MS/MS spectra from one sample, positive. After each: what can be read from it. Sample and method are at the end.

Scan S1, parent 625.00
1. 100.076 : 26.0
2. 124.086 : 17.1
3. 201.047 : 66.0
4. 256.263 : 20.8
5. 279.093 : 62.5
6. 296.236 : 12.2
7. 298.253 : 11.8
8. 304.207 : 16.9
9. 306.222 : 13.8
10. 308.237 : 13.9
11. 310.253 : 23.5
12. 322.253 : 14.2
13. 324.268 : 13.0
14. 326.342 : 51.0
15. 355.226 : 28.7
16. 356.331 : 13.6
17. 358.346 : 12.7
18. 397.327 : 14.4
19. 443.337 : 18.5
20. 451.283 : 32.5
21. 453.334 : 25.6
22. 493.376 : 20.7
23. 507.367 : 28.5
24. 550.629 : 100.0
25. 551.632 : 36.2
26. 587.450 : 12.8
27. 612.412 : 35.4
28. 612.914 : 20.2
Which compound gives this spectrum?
Reads as siloxane background ion. A better scan would help confirm this. RT 750 s.

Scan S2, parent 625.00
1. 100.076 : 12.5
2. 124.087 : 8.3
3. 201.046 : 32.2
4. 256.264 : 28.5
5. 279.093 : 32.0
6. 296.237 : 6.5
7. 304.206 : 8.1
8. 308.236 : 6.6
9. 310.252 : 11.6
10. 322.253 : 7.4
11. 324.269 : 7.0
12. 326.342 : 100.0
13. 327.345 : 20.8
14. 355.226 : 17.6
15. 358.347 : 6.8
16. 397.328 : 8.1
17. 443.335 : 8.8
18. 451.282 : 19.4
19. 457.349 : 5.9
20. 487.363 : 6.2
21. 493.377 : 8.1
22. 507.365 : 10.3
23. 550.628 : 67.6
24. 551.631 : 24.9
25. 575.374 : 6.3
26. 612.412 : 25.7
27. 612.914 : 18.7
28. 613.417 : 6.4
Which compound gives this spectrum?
Reads as siloxane background ion. A better scan would help confirm this. RT 750 s.

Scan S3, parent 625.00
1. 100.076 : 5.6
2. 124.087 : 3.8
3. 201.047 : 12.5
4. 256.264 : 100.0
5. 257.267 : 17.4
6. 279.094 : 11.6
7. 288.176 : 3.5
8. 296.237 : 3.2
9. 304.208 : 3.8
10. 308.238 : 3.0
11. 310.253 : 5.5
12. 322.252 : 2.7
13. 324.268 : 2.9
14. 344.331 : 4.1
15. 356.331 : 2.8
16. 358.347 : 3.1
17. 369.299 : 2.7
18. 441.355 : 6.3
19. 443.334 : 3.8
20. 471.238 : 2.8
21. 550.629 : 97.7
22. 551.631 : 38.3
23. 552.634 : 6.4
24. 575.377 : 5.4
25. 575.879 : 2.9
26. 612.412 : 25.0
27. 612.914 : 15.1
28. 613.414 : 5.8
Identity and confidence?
Reads as siloxane background ion. A better scan would help confirm this. RT 747 s.

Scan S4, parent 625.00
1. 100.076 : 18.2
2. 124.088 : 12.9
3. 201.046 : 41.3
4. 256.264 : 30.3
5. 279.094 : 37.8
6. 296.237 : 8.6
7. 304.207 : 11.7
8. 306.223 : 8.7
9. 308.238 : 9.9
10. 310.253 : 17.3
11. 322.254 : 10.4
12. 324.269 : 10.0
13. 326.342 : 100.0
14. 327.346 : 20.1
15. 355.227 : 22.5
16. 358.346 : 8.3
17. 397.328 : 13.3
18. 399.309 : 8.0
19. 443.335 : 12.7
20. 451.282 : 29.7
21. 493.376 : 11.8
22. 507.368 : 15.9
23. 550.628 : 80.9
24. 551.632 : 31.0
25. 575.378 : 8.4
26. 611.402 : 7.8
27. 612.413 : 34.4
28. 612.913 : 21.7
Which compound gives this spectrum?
Reads as siloxane background ion. A better scan would help confirm this. RT 750 s.

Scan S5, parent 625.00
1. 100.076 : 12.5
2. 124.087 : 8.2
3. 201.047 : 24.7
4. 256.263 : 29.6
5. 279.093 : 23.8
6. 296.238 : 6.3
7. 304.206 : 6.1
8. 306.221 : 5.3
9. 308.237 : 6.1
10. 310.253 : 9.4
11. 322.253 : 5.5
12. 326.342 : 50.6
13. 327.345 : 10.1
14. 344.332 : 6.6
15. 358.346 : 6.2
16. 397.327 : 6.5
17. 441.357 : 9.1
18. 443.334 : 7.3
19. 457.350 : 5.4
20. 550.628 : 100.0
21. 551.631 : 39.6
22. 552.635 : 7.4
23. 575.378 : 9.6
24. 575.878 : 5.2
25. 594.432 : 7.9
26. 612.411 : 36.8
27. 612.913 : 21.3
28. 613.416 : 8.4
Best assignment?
Reads as siloxane background ion. A better scan would help confirm this. RT 748 s.

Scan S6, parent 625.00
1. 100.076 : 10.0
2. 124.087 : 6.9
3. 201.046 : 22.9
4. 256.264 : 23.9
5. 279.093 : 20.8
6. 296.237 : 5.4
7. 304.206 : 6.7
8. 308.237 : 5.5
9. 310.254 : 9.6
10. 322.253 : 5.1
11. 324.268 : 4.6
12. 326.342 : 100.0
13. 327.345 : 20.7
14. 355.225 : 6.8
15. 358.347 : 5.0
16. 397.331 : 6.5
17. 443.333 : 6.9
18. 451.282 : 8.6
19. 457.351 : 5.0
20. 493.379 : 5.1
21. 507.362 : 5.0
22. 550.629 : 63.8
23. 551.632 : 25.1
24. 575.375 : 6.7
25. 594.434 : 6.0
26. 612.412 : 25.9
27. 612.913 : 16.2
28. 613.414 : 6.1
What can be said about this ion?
Reads as siloxane background ion. A better scan would help confirm this. RT 749 s.

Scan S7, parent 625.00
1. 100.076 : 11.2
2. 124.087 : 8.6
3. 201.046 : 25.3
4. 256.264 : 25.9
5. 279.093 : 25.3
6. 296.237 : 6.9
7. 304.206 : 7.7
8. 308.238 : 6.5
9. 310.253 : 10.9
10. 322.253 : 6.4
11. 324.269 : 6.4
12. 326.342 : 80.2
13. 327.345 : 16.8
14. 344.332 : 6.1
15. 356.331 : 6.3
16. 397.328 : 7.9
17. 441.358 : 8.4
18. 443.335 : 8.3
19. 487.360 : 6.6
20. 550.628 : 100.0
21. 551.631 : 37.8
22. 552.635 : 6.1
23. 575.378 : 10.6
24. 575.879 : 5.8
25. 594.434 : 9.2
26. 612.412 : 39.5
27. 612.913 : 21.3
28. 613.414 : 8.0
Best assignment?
Reads as siloxane background ion. A better scan would help confirm this. RT 748 s.

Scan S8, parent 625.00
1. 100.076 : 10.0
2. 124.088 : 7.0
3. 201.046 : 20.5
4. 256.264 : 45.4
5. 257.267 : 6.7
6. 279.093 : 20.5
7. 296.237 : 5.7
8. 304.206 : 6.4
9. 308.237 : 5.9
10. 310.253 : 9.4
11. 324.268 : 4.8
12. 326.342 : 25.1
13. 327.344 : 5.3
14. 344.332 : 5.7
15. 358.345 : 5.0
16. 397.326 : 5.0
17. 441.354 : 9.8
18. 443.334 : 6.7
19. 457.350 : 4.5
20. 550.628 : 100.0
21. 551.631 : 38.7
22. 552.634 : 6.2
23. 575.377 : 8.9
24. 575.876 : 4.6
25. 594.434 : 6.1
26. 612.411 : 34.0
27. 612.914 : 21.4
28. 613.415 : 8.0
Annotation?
Reads as siloxane background ion. A better scan would help confirm this. RT 748 s.

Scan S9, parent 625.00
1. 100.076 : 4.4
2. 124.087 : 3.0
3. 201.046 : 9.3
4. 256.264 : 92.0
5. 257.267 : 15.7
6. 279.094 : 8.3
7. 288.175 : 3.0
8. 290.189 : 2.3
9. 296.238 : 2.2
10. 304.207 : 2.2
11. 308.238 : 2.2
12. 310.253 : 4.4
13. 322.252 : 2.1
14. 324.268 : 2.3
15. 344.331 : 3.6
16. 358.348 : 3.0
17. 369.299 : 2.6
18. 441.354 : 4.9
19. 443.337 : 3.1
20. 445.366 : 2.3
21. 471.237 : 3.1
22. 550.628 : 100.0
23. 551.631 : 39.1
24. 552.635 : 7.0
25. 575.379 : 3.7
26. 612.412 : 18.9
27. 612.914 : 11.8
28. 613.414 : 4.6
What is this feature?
Reads as siloxane background ion. A better scan would help confirm this. RT 747 s.

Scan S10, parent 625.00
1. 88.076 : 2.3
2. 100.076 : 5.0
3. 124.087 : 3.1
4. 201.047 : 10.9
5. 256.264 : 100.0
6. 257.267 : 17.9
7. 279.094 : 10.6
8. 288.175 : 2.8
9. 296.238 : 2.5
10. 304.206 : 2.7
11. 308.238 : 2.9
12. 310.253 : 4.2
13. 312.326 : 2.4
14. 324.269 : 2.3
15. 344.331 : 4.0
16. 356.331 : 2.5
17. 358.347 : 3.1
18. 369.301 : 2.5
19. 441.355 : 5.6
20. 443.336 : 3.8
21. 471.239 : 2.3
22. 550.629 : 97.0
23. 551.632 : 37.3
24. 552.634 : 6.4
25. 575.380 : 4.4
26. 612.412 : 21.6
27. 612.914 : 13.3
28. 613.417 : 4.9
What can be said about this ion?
Reads as siloxane background ion. A better scan would help confirm this. RT 747 s.

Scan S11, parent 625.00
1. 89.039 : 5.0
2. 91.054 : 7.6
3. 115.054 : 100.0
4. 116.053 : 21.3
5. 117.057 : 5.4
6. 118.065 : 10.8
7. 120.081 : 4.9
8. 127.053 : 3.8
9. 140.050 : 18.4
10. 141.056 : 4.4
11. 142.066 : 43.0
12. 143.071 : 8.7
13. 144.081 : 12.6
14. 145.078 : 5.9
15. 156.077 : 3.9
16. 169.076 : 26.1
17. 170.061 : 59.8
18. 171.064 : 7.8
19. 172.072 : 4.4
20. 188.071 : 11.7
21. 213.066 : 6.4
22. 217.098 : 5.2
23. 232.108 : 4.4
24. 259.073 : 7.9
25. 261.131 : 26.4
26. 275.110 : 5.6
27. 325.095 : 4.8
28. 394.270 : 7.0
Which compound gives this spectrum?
Reads as inorganic or metal-containing ion. A better scan would help confirm this. RT 167 s.

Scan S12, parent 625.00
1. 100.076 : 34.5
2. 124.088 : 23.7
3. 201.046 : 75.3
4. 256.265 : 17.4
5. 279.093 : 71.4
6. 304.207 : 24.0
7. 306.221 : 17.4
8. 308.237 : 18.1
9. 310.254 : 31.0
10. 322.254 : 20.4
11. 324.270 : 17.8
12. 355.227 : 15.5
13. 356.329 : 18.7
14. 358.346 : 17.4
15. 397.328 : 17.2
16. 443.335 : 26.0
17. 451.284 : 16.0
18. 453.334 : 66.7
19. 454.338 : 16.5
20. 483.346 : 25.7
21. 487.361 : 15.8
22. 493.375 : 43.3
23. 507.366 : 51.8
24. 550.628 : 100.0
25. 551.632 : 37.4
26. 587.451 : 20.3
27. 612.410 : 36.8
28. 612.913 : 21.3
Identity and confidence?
Reads as siloxane background ion. A better scan would help confirm this. RT 751 s.

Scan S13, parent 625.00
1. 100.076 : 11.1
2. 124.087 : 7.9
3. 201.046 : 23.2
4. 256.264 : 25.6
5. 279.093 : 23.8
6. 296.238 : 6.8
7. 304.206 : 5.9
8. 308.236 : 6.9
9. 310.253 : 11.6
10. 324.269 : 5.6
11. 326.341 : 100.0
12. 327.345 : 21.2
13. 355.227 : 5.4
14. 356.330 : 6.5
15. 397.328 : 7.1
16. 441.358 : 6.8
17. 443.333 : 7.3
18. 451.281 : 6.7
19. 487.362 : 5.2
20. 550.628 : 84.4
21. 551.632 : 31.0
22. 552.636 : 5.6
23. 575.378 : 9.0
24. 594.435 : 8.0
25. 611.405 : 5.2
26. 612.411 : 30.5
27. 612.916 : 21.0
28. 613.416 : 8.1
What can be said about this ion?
Reads as siloxane background ion. A better scan would help confirm this. RT 749 s.

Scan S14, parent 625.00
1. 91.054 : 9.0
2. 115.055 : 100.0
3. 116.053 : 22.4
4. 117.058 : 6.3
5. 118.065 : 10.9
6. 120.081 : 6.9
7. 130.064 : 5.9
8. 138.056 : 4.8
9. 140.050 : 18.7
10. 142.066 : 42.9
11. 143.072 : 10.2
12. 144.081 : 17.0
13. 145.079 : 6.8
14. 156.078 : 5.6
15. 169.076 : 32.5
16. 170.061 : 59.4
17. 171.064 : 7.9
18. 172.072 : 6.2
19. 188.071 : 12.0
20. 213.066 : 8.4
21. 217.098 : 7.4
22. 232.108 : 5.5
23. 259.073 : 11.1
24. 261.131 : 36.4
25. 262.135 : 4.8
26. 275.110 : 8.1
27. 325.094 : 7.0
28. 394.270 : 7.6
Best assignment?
Reads as inorganic or metal-containing ion. A better scan would help confirm this. RT 167 s.

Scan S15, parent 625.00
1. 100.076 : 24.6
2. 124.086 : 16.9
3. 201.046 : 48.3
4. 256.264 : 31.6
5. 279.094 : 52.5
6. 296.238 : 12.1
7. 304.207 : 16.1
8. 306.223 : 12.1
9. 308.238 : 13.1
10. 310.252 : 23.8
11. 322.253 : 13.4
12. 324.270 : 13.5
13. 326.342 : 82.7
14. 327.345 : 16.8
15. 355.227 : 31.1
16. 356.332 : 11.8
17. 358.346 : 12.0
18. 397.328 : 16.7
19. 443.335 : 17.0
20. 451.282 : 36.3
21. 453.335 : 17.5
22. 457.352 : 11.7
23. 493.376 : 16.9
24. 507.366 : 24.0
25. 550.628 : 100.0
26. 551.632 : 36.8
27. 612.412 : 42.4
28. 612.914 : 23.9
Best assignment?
Reads as siloxane background ion. A better scan would help confirm this. RT 750 s.

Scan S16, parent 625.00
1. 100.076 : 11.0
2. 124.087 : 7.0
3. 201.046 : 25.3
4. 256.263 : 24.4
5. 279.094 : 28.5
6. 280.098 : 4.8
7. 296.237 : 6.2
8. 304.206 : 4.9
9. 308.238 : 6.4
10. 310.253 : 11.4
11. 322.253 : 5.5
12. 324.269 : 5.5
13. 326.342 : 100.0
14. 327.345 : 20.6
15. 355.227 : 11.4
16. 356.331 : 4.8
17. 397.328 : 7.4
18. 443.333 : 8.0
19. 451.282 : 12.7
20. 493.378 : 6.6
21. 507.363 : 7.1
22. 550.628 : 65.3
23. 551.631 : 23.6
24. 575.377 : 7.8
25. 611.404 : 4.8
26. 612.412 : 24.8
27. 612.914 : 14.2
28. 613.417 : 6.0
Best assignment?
Reads as siloxane background ion. A better scan would help confirm this. RT 749 s.

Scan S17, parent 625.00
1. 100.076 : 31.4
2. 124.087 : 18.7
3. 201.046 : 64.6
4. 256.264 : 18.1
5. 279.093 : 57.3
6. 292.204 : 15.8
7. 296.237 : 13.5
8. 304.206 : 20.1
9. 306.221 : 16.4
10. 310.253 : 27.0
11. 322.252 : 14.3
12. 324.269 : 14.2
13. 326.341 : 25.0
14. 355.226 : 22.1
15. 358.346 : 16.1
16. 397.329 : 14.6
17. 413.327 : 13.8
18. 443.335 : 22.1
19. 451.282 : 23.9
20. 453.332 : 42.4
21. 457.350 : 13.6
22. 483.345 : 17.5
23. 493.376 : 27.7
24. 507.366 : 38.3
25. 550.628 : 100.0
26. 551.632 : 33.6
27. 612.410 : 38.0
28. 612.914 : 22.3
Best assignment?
Reads as siloxane background ion. A better scan would help confirm this. RT 751 s.

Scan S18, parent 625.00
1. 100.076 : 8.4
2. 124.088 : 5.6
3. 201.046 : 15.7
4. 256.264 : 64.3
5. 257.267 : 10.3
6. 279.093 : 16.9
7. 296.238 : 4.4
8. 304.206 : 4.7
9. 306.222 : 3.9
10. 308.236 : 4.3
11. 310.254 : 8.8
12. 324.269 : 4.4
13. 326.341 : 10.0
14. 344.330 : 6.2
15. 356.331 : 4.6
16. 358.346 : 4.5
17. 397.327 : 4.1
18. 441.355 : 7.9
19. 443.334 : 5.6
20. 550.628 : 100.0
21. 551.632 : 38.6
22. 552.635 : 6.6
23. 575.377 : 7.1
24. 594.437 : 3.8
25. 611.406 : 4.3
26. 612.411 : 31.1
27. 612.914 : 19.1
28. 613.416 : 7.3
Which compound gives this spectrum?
Reads as siloxane background ion. A better scan would help confirm this. RT 748 s.

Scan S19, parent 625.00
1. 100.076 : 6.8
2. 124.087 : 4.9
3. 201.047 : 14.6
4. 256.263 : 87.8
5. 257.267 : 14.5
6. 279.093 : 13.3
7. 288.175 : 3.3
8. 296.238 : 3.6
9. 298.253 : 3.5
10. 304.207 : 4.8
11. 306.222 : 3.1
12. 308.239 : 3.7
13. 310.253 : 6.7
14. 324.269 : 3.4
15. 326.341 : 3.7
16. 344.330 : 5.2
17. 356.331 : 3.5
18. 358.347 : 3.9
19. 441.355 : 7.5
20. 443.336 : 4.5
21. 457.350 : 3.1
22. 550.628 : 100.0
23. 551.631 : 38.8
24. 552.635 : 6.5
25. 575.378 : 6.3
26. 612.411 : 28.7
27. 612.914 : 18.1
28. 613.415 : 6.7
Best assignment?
Reads as siloxane background ion. A better scan would help confirm this. RT 747 s.

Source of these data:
Source given for the study: cover crops
Preparation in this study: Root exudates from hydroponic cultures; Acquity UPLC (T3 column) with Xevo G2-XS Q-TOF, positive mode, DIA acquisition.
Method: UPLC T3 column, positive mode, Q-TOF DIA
Material: root exudate
Setting: hydroponic
Study: CoverCrop RootExudates LCMS/MS DIA
Keywords: cover crops, root exudates
MassIVE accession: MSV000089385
